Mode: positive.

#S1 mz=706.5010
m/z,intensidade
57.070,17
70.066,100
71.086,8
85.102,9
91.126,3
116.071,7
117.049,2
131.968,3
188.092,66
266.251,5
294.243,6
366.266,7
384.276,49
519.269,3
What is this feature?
Tentative formulas, best first: C37H73NO9P+ (83% of fragment height). If right, neutral C37H72NO9P, [M+H]+. Under C37H73NO9P+: peaks explained: 384.276 C21H38NO5+, 366.266 C21H36NO4+, 294.243 C18H32NO2+, 188.092 C8H14NO4+, 116.071 C5H10NO2+, 85.102 C6H13+, 71.086 C5H11+, 70.066 C4H8N+, 57.070 C4H9+. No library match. Retention 9.6 min.

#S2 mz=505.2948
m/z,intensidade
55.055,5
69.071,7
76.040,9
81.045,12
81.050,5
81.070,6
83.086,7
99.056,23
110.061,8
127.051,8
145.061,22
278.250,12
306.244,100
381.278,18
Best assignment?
Small ions: 145.061 C5H9N2O3+, 110.061 C6H8NO+, 99.056 C4H7N2O+, 83.086 C6H11+, 81.070 C6H9+, 81.045 C4H5N2+, 76.040 C2H6NO2+, 69.071 C5H9+, 55.055 C4H7+. Formula: undetermined. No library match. Retention 9.1 min.

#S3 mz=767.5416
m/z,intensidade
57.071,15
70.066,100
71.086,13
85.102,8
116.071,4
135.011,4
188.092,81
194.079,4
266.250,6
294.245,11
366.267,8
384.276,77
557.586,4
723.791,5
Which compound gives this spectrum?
Possibly a dimer of the ion at 384.276. Small ions: 85.102 C6H13+, 71.086 C5H11+, 70.066 C4H8N+, 57.071 C4H9+. Formula: undetermined. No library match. Retention 9.7 min.

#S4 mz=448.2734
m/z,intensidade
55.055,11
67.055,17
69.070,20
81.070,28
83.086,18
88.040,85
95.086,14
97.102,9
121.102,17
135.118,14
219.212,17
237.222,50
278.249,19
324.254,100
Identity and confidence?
Tentative formulas, best first: C22H42NO6S+ (100% of fragment height). If right, neutral C22H41NO6S, [M+H]+. Under C22H42NO6S+: fragment formulas: 324.254 C19H34NO3+, 278.249 C18H32NO+, 237.222 C16H29O+, 219.212 C16H27+, 135.118 C10H15+, 121.102 C9H13+, 97.102 C7H13+, 95.086 C7H11+, 88.040 C3H6NO2+, 83.086 C6H11+, 81.070 C6H9+, 69.070 C5H9+, 67.055 C5H7+, 55.055 C4H7+. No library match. Retention 9.2 min.

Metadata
Organism or sample type: Cyanobacteria
MS platform: Q Exactive
Sample: method: Q Exactive positive, data-dependent top 10
Project: Cyanobacteria 2286 metabolomics on Q Exactive
